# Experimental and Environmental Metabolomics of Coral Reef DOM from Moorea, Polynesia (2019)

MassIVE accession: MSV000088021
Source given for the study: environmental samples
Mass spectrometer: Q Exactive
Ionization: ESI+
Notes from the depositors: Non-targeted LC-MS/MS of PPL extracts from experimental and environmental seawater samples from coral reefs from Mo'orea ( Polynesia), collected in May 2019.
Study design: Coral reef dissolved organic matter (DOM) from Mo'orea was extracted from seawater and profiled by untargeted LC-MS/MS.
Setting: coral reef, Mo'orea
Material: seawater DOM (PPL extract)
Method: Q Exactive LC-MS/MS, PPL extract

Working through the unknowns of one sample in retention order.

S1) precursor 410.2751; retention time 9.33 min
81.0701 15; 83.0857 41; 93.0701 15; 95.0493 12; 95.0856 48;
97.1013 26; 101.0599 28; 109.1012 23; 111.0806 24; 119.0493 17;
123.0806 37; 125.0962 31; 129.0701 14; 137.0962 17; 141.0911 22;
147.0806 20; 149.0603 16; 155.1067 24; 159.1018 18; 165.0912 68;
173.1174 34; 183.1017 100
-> Tentative composition C19H40NO8+.
Annotated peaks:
183.1017 = C10H15O3+
173.1174 = C9H17O3+
165.0912 = C10H13O2+
159.1018 = C8H15O3+
155.1067 = C9H15O2+
149.0603 = C9H9O2+
147.0806 = C10H11O+
141.0911 = C8H13O2+
137.0962 = C9H13O+
129.0701 = C10H9+
125.0962 = C8H13O+
123.0806 = C8H11O+
119.0493 = C8H7O+
111.0806 = C7H11O+
109.1012 = C8H13+
101.0599 = C5H9O2+
97.1013 = C7H13+
95.0856 = C7H11+
95.0493 = C6H7O+
93.0701 = C7H9+
83.0857 = C6H11+
81.0701 = C6H9+

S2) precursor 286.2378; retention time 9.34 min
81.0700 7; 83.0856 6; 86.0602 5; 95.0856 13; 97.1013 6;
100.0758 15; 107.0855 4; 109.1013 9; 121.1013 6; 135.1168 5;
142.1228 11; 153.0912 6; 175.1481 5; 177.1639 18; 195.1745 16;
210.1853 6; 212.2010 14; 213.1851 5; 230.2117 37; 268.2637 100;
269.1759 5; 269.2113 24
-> Composition C16H32NO3+; not identified further.
Annotated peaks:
269.2113 = C16H29O3+
230.2117 = C13H28NO2+
213.1851 = C13H25O2+
212.2010 = C13H26NO+
210.1853 = C13H24NO+
195.1745 = C13H23O+
177.1639 = C13H21+
175.1481 = C13H19+
153.0912 = C9H13O2+
142.1228 = C8H16NO+
135.1168 = C10H15+
121.1013 = C9H13+
109.1013 = C8H13+
107.0855 = C8H11+
100.0758 = C5H10NO+
97.1013 = C7H13+
95.0856 = C7H11+
86.0602 = C4H8NO+
83.0856 = C6H11+
81.0700 = C6H9+

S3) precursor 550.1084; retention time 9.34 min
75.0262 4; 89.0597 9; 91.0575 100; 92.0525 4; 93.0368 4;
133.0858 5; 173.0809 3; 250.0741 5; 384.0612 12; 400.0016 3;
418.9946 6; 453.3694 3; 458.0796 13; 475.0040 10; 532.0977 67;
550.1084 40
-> Neutral losses: H2O to 532.0977. Small ions: 89.0597 C4H9O2+. Candidate ion formulas, none certain: C28H25NO7PS+ (79% of fragment height). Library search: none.

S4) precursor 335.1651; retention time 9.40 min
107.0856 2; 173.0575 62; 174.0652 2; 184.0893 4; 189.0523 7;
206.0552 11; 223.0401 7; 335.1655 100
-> C17H28NaO3S+; most likely C17H28O3S as [M+Na]+. No structure assigned. A better scan would help confirm this.
Annotated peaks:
335.1655 = precursor
223.0401 = C9H12NaO3S+
189.0523 = C9H10NaO3+
173.0575 = C9H10NaO2+

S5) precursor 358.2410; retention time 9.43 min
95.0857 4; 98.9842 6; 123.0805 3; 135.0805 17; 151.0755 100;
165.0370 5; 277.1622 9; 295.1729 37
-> Candidate ion formulas, none certain: C19H36NO3S+ (80% of fragment height). The first would be C19H35NO3S as [M+H]+. Assuming C19H36NO3S+: fragment formulas: 295.1729 C17H27O2S+, 277.1622 C17H25OS+, 165.0370 C9H9OS+, 151.0755 C9H11O2+, 135.0805 C9H11O+. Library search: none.

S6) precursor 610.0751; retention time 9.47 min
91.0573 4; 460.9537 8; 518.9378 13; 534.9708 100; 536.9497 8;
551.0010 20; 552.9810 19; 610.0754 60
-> Neutral losses: C3H9N to 551.0010. Candidate ion formulas, none certain: C28H21NO13P+ (50% of fragment height). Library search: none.

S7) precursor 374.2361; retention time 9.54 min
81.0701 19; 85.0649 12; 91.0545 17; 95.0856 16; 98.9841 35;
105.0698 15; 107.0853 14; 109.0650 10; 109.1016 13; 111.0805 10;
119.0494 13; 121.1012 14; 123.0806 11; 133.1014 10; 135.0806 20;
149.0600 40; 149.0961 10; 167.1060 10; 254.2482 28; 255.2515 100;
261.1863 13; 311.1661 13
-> Small ions: 149.0961 C10H13O+, 135.0806 C9H11O+, 133.1014 C10H13+, 123.0806 C8H11O+, 121.1012 C9H13+, 111.0805 C7H11O+, 109.1016 C8H13+, 109.0650 C7H9O+, 107.0853 C8H11+, 105.0698 C8H9+, 95.0856 C7H11+, 91.0545 C7H7+, 85.0649 C5H9O+, 81.0701 C6H9+. Formula: undetermined. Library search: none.

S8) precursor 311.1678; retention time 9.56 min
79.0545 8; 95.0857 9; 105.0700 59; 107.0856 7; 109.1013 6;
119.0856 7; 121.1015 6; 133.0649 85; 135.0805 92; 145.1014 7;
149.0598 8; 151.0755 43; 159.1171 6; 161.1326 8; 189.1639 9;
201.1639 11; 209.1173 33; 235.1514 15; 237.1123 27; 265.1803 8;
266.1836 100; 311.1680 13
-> Small ions: 161.1326 C12H17+, 159.1171 C12H15+, 151.0755 C9H11O2+, 145.1014 C11H13+, 135.0805 C9H11O+, 121.1015 C9H13+, 119.0856 C9H11+, 109.1013 C8H13+, 107.0856 C8H11+, 105.0700 C8H9+, 95.0857 C7H11+, 79.0545 C6H7+. Formula: undetermined. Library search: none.

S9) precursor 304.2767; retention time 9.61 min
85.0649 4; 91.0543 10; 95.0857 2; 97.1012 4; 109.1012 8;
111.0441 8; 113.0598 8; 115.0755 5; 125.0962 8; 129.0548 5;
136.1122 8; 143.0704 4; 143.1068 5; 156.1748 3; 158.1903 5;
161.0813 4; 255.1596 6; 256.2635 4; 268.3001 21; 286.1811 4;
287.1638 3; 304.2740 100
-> Neutral losses: HCl to 268.3001. Small ions: 158.1903 C10H24N+, 156.1748 C10H22N+, 136.1122 C9H14N+, 109.1012 C8H13+, 97.1012 C7H13+, 95.0857 C7H11+, 91.0543 C7H7+, 85.0649 C5H9O+. Formula: undetermined. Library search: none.

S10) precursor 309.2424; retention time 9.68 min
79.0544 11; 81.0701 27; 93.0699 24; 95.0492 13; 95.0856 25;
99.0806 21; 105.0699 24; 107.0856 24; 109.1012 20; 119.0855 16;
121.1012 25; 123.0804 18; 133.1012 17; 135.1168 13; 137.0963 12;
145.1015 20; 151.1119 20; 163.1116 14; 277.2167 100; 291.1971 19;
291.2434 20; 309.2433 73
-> C19H33O3+; most likely C19H32O3 as [M+H]+. No structure assigned.
Annotated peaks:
309.2433 = precursor
277.2167 = C18H29O2+
163.1116 = C11H15O+
151.1119 = C10H15O+
145.1015 = C11H13+
137.0963 = C9H13O+
135.1168 = C10H15+
133.1012 = C10H13+
123.0804 = C8H11O+
121.1012 = C9H13+
119.0855 = C9H11+
109.1012 = C8H13+
107.0856 = C8H11+
105.0699 = C8H9+
99.0806 = C6H11O+
95.0856 = C7H11+
95.0492 = C6H7O+
93.0699 = C7H9+
81.0701 = C6H9+
79.0544 = C6H7+

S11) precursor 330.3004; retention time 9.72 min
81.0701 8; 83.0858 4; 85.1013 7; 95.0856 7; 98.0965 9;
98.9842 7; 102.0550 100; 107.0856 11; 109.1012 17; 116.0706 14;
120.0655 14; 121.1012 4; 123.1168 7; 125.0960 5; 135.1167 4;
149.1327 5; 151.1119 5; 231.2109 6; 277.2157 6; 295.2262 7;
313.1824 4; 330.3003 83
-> Tentatively CCCCCCCCCCCCCCCNC(C(=O)O)C(C)O or a related isomer (C19H39NO3, [M+H]+).
Chance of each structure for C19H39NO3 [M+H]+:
0.51 CCCCCCCCCCCCCCCNC(C(=O)O)C(C)O
0.49 other
Annotated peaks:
330.3003 = precursor
231.2109 = C17H27+
151.1119 = C10H15O+
149.1327 = C11H17+
135.1167 = C10H15+
125.0960 = C8H13O+
123.1168 = C9H15+
120.0655 = C4H10NO3+
116.0706 = C5H10NO2+
109.1012 = C8H13+
107.0856 = C8H11+
102.0550 = C4H8NO2+
98.0965 = C6H12N+
95.0856 = C7H11+
85.1013 = C6H13+
81.0701 = C6H9+

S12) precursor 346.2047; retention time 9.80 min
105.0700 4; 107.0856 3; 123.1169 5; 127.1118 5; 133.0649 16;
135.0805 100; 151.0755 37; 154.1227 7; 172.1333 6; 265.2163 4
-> Candidate ion formulas, none certain: C17H32NO4S+ (90% of fragment height). The first would be C17H31NO4S as [M+H]+. Assuming C17H32NO4S+: peaks explained: 265.2163 C17H29O2+, 172.1333 C9H18NO2+, 154.1227 C9H16NO+, 151.0755 C9H11O2+, 135.0805 C9H11O+, 133.0649 C9H9O+, 127.1118 C8H15O+, 123.1169 C9H15+. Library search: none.

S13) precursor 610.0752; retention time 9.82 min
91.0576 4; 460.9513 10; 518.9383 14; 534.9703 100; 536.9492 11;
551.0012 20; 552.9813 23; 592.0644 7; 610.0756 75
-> Neutral losses: C3H9N to 551.0012. Formula: undetermined. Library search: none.

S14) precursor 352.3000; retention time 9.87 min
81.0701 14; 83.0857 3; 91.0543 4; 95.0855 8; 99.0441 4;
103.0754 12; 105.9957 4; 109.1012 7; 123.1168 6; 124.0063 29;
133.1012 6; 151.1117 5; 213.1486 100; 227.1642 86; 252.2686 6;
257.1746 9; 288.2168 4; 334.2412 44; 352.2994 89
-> Small ions: 133.1012 C10H13+, 123.1168 C9H15+, 109.1012 C8H13+, 103.0754 C5H11O2+, 95.0855 C7H11+, 81.0701 C6H9+. Formula: undetermined. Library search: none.

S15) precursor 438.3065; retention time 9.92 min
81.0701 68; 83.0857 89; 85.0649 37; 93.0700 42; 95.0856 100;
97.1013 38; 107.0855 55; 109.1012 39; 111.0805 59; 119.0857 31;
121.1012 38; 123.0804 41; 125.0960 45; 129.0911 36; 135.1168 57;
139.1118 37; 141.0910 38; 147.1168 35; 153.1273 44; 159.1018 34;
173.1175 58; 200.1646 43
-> Candidate ion formulas, none certain: C21H44NO8+ (100% of fragment height). Assuming C21H44NO8+: assigned ions: 200.1646 C11H22NO2+, 173.1175 C9H17O3+, 159.1018 C8H15O3+, 153.1273 C10H17O+, 147.1168 C11H15+, 141.0910 C8H13O2+, 139.1118 C9H15O+, 135.1168 C10H15+, 129.0911 C7H13O2+, 125.0960 C8H13O+, 123.0804 C8H11O+, 121.1012 C9H13+, 119.0857 C9H11+, 111.0805 C7H11O+, 109.1012 C8H13+, 107.0855 C8H11+, 97.1013 C7H13+, 95.0856 C7H11+, 93.0700 C7H9+, 85.0649 C5H9O+, 83.0857 C6H11+, 81.0701 C6H9+. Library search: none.

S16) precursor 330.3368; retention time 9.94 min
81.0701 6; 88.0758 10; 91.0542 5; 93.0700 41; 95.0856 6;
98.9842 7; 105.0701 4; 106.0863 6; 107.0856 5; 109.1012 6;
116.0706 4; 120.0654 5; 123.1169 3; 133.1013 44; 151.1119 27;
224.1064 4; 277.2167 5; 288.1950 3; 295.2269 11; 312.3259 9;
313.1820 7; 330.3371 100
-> Composition C20H44NO2+; not identified further.

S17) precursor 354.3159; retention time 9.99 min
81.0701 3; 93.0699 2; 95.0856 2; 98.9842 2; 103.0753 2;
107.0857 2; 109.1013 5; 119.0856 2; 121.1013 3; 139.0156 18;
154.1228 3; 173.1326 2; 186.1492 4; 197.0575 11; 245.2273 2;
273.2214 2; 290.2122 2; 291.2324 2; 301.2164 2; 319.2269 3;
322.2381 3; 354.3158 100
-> Small ions: 173.1326 C13H17+, 154.1228 C9H16NO+, 121.1013 C9H13+, 119.0856 C9H11+, 109.1013 C8H13+, 107.0857 C8H11+, 103.0753 C5H11O2+, 95.0856 C7H11+, 93.0699 C7H9+, 81.0701 C6H9+. Formula: undetermined. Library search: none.

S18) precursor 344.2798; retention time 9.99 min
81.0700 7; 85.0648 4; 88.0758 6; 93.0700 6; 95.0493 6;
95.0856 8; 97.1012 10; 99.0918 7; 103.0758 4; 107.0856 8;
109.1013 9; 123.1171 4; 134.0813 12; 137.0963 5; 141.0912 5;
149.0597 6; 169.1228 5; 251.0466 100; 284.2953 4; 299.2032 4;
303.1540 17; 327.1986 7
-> Tentative composition C19H38NO4+. Another ion of the same compound would help confirm this.

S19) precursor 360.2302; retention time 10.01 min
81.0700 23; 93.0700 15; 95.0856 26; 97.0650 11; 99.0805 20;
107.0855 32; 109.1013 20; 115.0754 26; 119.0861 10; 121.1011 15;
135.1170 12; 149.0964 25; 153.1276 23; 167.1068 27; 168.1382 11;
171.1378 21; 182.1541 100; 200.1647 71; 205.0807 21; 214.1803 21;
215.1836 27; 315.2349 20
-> Small ions: 171.1378 C10H19O2+, 168.1382 C10H18NO+, 167.1068 C10H15O2+, 153.1276 C10H17O+, 149.0964 C10H13O+, 135.1170 C10H15+, 121.1011 C9H13+, 119.0861 C9H11+, 115.0754 C6H11O2+, 109.1013 C8H13+, 107.0855 C8H11+, 99.0805 C6H11O+, 97.0650 C6H9O+, 95.0856 C7H11+, 93.0700 C7H9+, 81.0700 C6H9+. Formula: undetermined. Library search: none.

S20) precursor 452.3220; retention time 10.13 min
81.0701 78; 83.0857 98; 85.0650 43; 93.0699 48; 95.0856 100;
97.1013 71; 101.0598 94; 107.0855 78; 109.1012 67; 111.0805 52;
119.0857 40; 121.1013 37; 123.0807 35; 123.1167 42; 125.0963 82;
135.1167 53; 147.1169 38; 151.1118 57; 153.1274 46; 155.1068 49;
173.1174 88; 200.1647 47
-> Tentative composition C22H46NO8+. Another ion of the same compound would help confirm this.
Annotated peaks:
200.1647 = C11H22NO2+
173.1174 = C9H17O3+
155.1068 = C9H15O2+
153.1274 = C10H17O+
151.1118 = C10H15O+
147.1169 = C11H15+
135.1167 = C10H15+
125.0963 = C8H13O+
123.1167 = C9H15+
123.0807 = C8H11O+
121.1013 = C9H13+
119.0857 = C9H11+
111.0805 = C7H11O+
109.1012 = C8H13+
107.0855 = C8H11+
101.0598 = C5H9O2+
97.1013 = C7H13+
95.0856 = C7H11+
93.0699 = C7H9+
85.0650 = C5H9O+
83.0857 = C6H11+
81.0701 = C6H9+

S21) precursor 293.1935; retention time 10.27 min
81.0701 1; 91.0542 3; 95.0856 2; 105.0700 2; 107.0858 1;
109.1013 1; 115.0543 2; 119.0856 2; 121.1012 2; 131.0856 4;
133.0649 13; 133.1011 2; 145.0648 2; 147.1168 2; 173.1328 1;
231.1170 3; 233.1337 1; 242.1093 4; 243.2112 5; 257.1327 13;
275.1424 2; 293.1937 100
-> Small ions: 173.1328 C13H17+, 147.1168 C11H15+, 133.1011 C10H13+, 131.0856 C10H11+, 121.1012 C9H13+, 119.0856 C9H11+, 109.1013 C8H13+, 107.0858 C8H11+, 105.0700 C8H9+, 95.0856 C7H11+, 91.0542 C7H7+, 81.0701 C6H9+. Formula: undetermined. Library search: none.

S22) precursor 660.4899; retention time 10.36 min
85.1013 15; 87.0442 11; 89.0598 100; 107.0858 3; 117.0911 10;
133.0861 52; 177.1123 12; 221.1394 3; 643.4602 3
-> Tentatively CCCCCCCCCCOCCOCCOCCOCCOCCOCCOCCOCCOCCOCCOCCO or a related isomer (C32H66O12, [M+NH4]+). Likely class: Organooxygen compounds.
Chance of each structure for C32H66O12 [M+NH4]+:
0.58 CCCCCCCCCCOCCOCCOCCOCCOCCOCCOCCOCCOCCOCCOCCO
0.42 other
Annotated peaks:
177.1123 = C8H17O4+
133.0861 = C6H13O3+
117.0911 = C6H13O2+
89.0598 = C4H9O2+
87.0442 = C4H7O2+
85.1013 = C6H13+
